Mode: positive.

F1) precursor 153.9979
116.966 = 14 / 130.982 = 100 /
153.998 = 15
Reads as inorganic or metal-containing ion. Eluted at 52 s.

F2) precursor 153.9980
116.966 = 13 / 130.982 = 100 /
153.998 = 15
Reads as inorganic or metal-containing ion. Eluted at 57 s.

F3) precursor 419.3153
57.071 = 49 [C4H9+] / 71.086 = 100 [C5H11+] /
85.102 = 40 [C6H13+] / 149.023 = 84 [C8H5O3+] /
223.771 = 6
Ion C26H43O4+, likely [M+H]+ of C26H42O4; structure open. Likely class: Benzene and substituted derivatives. Eluted at 15 s.
Structure candidates for C26H42O4 [M+H]+, most likely first: 0.30 Diisononyl phthalate, CC(C)CCCCCCOC(=O)c1ccccc1C(=O)OCCCCCCC(C)C | 0.05 Bis(3,5,5-trimethylhexyl) phthalate, CC(CCOC(=O)c1ccccc1C(=O)OCCC(C)CC(C)(C)C)CC(C)(C)C | 0.03 bis(2,4-dimethylheptyl) benzene-1,2-dicarboxylate, CCCC(C)CC(C)COC(=O)c1ccccc1C(=O)OCC(C)CC(C)CCC | 0.62 not listed

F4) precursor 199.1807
72.045 = 7 [C3H6NO+] / 74.097 = 100 [C4H12N+] /
83.086 = 8 [C6H11+] / 100.076 = 32 [C5H10NO+ loss of C6H13N] /
111.045 = 5 / 139.039 = 6 /
144.958 = 13 / 157.097 = 9 /
162.969 = 9 / 199.181 = 31 [C11H23N2O+ precursor]
Ion C11H23N2O+, likely [M+H]+ of C11H22N2O; structure open. Likely class: Organic carbonic acids and derivatives. Eluted at 55 s.
Structure candidates for C11H22N2O [M+H]+, most likely first: 0.20 3-cyclohexyl-1,1-diethylurea, CCN(CC)C(=O)NC1CCCCC1 | 0.80 not listed

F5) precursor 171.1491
55.055 = 15 [C4H7+] / 72.045 = 89 [C3H6NO+ loss of C6H13N] /
83.086 = 22 [C6H11+ loss of C3H8N2O] / 89.071 = 100 [C3H9N2O+ loss of C6H10] /
111.044 = 5 / 171.149 = 83 [C9H19N2O+ precursor]
Ion C9H19N2O+, likely [M+H]+ of C9H18N2O; structure open. Eluted at 15 s.
Structure candidates for C9H18N2O [M+H]+, most likely first: 0.14 3-Cyclohexyl-1,1-dimethylurea, CN(C)C(=O)NC1CCCCC1 | 0.86 not listed

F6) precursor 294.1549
59.050 = 50 [C3H7O+] / 74.097 = 100 [C4H12N+] /
83.050 = 62 [C5H7O+] / 84.045 = 66 [C4H6NO+] /
124.076 = 50 [C7H10NO+] / 134.060 = 62 [C8H8NO+] /
138.055 = 80 [C7H8NO2+] / 144.065 = 64 [C6H10NO3+] /
166.124 = 51 [C10H16NO+] / 220.776 = 76
Ion formula probably C12H24NO7+. This scan alone may not settle the call. Eluted at 57 s.
Structure candidates for C12H23NO7 [M+H]+, most likely first: 0.13 CC(=O)NC1C(OCCCCO)OC(CO)C(O)C1O | 0.07 COC1OC(C)C(NC(=O)C(O)CCO)C(O)C1OC | 0.05 CCOCCOC1OC(CO)C(O)C(O)C1NC(C)=O | 0.75 not listed

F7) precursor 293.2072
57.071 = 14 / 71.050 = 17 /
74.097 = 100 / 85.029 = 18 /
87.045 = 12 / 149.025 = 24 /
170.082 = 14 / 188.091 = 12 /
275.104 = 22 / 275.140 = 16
Low-mass fragments fit 85.029 C4H5O2+, 74.097 C4H12N+, 71.050 C4H7O+. Tentative formulas, best first: C13H29N2O5+, score 0.28. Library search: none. Eluted at 53 s.

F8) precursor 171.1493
55.055 = 10 [C4H7+] / 72.045 = 89 [C3H6NO+ loss of C6H13N] /
83.086 = 26 [C6H11+ loss of C3H8N2O] / 89.071 = 100 [C3H9N2O+ loss of C6H10] /
171.149 = 91 [C9H19N2O+ precursor]
Ion C9H19N2O+, likely [M+H]+ of C9H18N2O; structure open. Eluted at 43 s.
Structure candidates for C9H18N2O [M+H]+, most likely first: 0.14 3-Cyclohexyl-1,1-dimethylurea, CN(C)C(=O)NC1CCCCC1 | 0.86 not listed

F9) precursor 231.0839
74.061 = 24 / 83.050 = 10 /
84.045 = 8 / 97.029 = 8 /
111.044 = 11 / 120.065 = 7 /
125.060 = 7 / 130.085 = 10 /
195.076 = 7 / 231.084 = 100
Ion formula probably C8H16NaO6+. The call may need more than this one scan. Eluted at 50 s.

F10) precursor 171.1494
55.055 = 13 [C4H7+] / 72.045 = 99 [C3H6NO+ loss of C6H13N] /
83.050 = 9 [C5H7O+ loss of C4H12N2] / 83.086 = 27 [C6H11+ loss of C3H8N2O] /
89.071 = 100 [C3H9N2O+ loss of C6H10] / 89.940 = 5 /
111.044 = 14 / 129.074 = 4 /
148.977 = 11 / 171.149 = 100 [C9H19N2O+ precursor]
Ion C9H19N2O+, likely [M+H]+ of C9H18N2O; structure open. Eluted at 59 s.
Structure candidates for C9H18N2O [M+H]+, most likely first: 0.14 3-Cyclohexyl-1,1-dimethylurea, CN(C)C(=O)NC1CCCCC1 | 0.86 not listed

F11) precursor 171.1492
55.055 = 13 [C4H7+] / 72.045 = 90 [C3H6NO+ loss of C6H13N] /
83.086 = 31 [C6H11+ loss of C3H8N2O] / 89.071 = 100 [C3H9N2O+ loss of C6H10] /
111.044 = 6 / 130.966 = 4 /
148.977 = 14 / 171.149 = 83 [C9H19N2O+ precursor]
Ion C9H19N2O+, likely [M+H]+ of C9H18N2O; structure open. Eluted at 20 s.
Structure candidates for C9H18N2O [M+H]+, most likely first: 0.14 3-Cyclohexyl-1,1-dimethylurea, CN(C)C(=O)NC1CCCCC1 | 0.86 not listed

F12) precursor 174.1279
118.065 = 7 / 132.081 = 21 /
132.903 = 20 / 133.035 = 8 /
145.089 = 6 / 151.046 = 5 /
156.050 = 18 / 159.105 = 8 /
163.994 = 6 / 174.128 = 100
Composition C12H16N+; not identified further. This scan alone may not settle the call. Eluted at 30 s.

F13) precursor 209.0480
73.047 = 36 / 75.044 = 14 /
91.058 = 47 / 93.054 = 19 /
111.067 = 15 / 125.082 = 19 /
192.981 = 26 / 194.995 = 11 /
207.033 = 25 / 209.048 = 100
Reads as metal adduct ion. Eluted at 14 s.

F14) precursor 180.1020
82.014 = 5 / 100.025 = 14 /
107.073 = 7 [C7H9N+•] / 118.035 = 7 /
120.081 = 10 [C8H10N+ loss of C2H4O2] / 121.065 = 7 [C8H9O+ loss of C2H5NO] /
121.088 = 5 [C8H11N+•] / 148.075 = 5 [C9H10NO+ loss of CH4O] /
157.018 = 8 / 180.102 = 100 [C10H14NO2+ precursor]
Ion C10H14NO2+, likely [M+H]+ of C10H13NO2; structure open. Eluted at 42 s.

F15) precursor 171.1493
55.055 = 12 [C4H7+] / 72.045 = 88 [C3H6NO+ loss of C6H13N] /
83.050 = 7 [C5H7O+ loss of C4H12N2] / 83.086 = 24 [C6H11+ loss of C3H8N2O] /
89.071 = 100 [C3H9N2O+ loss of C6H10] / 111.044 = 14 /
133.008 = 6 / 147.023 = 6 /
148.977 = 7 / 171.149 = 89 [C9H19N2O+ precursor]
Tentatively 3-Cyclohexyl-1,1-dimethylurea, CN(C)C(=O)NC1CCCCC1 (C9H18N2O, [M+H]+). Eluted at 53 s.
Structure candidates for C9H18N2O [M+H]+, most likely first: 0.63 3-Cyclohexyl-1,1-dimethylurea, CN(C)C(=O)NC1CCCCC1 | 0.37 not listed

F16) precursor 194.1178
58.066 = 3 [C3H8N+] / 121.089 = 6 [C8H11N+•] /
135.044 = 14 [C8H7O2+ loss of C3H9N] / 135.081 = 3 [C9H11O+ loss of C2H5NO] /
138.066 = 3 / 162.091 = 3 [C10H12NO+ loss of CH4O] /
170.974 = 3 / 176.070 = 3 /
176.107 = 4 [C11H14NO+ loss of H2O] / 194.118 = 100 [C11H16NO2+ precursor]
Ion C11H16NO2+, likely [M+H]+ of C11H15NO2; structure open. Eluted at 59 s.
Structure candidates for C11H15NO2 [M+H]+, most likely first: 0.09 1,3-Benzodioxolylbutanamine, CCC(N)Cc1ccc2c(c1)OCO2 | 0.03 CNC(C)Cc1cccc(C(=O)O)c1 (in silico) | 0.88 not listed

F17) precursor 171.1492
55.055 = 12 [C4H7+] / 72.045 = 88 [C3H6NO+ loss of C6H13N] /
83.086 = 25 [C6H11+ loss of C3H8N2O] / 89.071 = 100 [C3H9N2O+ loss of C6H10] /
111.044 = 5 / 148.977 = 10 /
171.149 = 85 [C9H19N2O+ precursor]
Ion C9H19N2O+, likely [M+H]+ of C9H18N2O; structure open. Eluted at 26 s.
Structure candidates for C9H18N2O [M+H]+, most likely first: 0.14 3-Cyclohexyl-1,1-dimethylurea, CN(C)C(=O)NC1CCCCC1 | 0.86 not listed

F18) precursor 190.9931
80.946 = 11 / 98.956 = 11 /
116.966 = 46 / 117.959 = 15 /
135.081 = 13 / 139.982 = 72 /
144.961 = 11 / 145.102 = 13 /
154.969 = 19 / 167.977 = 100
Reads as inorganic or metal-containing ion. Eluted at 22 s.

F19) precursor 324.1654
74.061 = 27 [C3H8NO+] / 74.097 = 100 [C4H12N+] /
84.045 = 20 [C4H6NO+] / 94.066 = 23 [C6H8N+] /
98.060 = 21 [C5H8NO+] / 111.044 = 22 [C6H7O2+] /
130.086 = 29 [C6H12NO2+] / 138.055 = 18 [C7H8NO2+] /
219.801 = 33 / 292.138 = 39
Ion C13H26NO8+, likely [M+H]+ of C13H25NO8; structure open. This scan alone may not settle the call. Eluted at 53 s.

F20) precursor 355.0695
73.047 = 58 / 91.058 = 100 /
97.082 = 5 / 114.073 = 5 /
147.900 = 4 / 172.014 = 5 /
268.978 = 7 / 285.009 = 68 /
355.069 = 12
Reads as siloxane background ion. Eluted at 17 s.

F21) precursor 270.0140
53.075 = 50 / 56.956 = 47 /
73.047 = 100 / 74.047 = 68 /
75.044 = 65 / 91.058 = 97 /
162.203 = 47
Reads as siloxane background ion. This scan alone may not settle the call. Eluted at 16 s.

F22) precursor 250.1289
84.045 = 52 [C4H6NO+] / 98.061 = 54 [C5H8NO+] /
126.055 = 70 [C6H8NO2+] / 128.070 = 42 [C6H10NO2+] /
138.055 = 100 [C7H8NO2+] / 140.071 = 53 [C7H10NO2+] /
158.082 = 80 [C7H12NO3+ loss of C3H8O3] / 182.081 = 39 [C9H12NO3+ loss of CH8O3] /
200.091 = 47 [C9H14NO4+ loss of CH6O2] / 232.096 = 48
Ion formula probably C10H20NO6+. Eluted at 57 s.
Structure candidates for C10H19NO6 [M+H]+, most likely first: 0.15 COC1OC(CO)C(O)C(OC)C1NC(C)=O | 0.06 COC1OC(CO)C(OC)C(O)C1NC(C)=O | 0.06 COCC1OC(OC)C(NC(C)=O)C(O)C1O | 0.06 COC1C(CO)OC(O)C(NC(C)=O)C1OC | 0.67 not listed

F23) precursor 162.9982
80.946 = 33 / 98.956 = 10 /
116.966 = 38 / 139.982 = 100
Reads as inorganic or metal-containing ion. Eluted at 26 s.

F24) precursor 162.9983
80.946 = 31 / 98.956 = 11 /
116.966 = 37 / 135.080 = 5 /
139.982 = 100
Reads as inorganic or metal-containing ion. This scan alone may not settle the call. Eluted at 58 s.

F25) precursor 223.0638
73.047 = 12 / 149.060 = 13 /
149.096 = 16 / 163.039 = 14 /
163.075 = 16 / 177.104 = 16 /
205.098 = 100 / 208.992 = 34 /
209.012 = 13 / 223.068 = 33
Formula: undetermined. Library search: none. Eluted at 56 s.

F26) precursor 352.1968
74.061 = 37 [C3H8NO+] / 74.097 = 99 [C4H12N+] /
86.097 = 27 [C5H12N+] / 88.076 = 40 [C4H10NO+] /
98.060 = 27 [C5H8NO+] / 100.076 = 40 [C5H10NO+] /
160.097 = 45 [C7H14NO3+] / 164.921 = 29 /
174.113 = 100 [C8H16NO3+] / 320.169 = 28
Ion C15H30NO8+, likely [M+H]+ of C15H29NO8; structure open. Likely class: Organooxygen compounds. This scan alone may not settle the call. Eluted at 40 s.

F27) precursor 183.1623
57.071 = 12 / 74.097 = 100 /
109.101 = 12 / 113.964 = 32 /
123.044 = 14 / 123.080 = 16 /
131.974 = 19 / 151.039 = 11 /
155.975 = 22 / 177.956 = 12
Low-mass fragments fit 109.101 C8H13+, 74.097 C4H12N+. Formula: undetermined. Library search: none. Eluted at 22 s.

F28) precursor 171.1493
55.055 = 11 [C4H7+] / 72.045 = 96 [C3H6NO+ loss of C6H13N] /
83.086 = 28 [C6H11+ loss of C3H8N2O] / 89.071 = 100 [C3H9N2O+ loss of C6H10] /
111.044 = 5 / 171.149 = 90 [C9H19N2O+ precursor]
Ion C9H19N2O+, likely [M+H]+ of C9H18N2O; structure open. Eluted at 37 s.
Structure candidates for C9H18N2O [M+H]+, most likely first: 0.14 3-Cyclohexyl-1,1-dimethylurea, CN(C)C(=O)NC1CCCCC1 | 0.86 not listed

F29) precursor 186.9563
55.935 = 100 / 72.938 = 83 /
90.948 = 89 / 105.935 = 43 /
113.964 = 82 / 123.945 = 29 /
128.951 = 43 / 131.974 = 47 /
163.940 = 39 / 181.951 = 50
Reads as inorganic or metal-containing ion. Eluted at 26 s.

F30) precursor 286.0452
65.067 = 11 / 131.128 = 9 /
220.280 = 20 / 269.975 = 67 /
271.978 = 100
Reads as inorganic or metal-containing ion. This scan alone may not settle the call. Eluted at 16 s.

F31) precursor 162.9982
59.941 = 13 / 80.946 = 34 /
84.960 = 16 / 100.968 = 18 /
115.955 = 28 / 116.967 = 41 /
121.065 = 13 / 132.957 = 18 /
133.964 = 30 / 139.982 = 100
Reads as inorganic or metal-containing ion. This scan alone may not settle the call. Eluted at 31 s.

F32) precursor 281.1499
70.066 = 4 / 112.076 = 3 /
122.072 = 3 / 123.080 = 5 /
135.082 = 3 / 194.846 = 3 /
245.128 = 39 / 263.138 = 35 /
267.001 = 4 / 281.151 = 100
Composition C14H21N2O4+; not identified further. Eluted at 54 s.

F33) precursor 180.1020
60.081 = 3 [C3H10N+] / 82.014 = 2 /
100.025 = 4 / 107.073 = 8 [C7H9N+•] /
118.035 = 2 / 120.081 = 3 [C8H10N+ loss of C2H4O2] /
121.065 = 17 [C8H9O+ loss of C2H5NO] / 157.018 = 8 /
162.091 = 4 [C10H12NO+ loss of H2O] / 180.102 = 100 [C10H14NO2+ precursor]
Ion C10H14NO2+, likely [M+H]+ of C10H13NO2; structure open. Eluted at 50 s.

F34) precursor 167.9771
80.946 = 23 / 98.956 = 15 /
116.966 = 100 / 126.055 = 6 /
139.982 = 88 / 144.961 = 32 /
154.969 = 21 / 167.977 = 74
Reads as inorganic or metal-containing ion. Eluted at 29 s.

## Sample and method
Source given for the study: environmental samples
MS platform: Q Exactive HF
Preparation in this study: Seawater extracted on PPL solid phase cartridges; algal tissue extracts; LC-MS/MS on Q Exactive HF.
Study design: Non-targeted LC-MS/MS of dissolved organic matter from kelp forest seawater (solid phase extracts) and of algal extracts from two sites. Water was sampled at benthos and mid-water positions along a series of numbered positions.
Extract: PPL solid phase extraction
Material: seawater dissolved organic matter
Setting: kelp forest site 1
Water position: Mid_water
Data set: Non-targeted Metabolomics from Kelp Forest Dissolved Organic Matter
Tags: Dissolved Organic Matter, DOM, Metabolomics, Kelp, Algae
Accession: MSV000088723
